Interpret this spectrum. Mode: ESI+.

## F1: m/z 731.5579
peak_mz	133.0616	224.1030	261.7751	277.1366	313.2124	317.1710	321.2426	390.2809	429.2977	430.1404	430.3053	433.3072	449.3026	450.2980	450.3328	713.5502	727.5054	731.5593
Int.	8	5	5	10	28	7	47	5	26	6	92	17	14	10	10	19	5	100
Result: Mass differences fit H2O to 713.5502. Formula candidates: C43H75N2O7+ (score 0.13, explains 85%). Observed at 1089 s.

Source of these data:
Organism or sample type: Aspergillus section Flavi
MS platform: Agilent Quadrupole Time-of-Flight LC/MS
Sample: medium: Czapek yeast agar (CYA); extract: isopropanol:ethyl acetate (1:3) with 1% formic acid; time: 7 days; material: agar culture plugs
Project: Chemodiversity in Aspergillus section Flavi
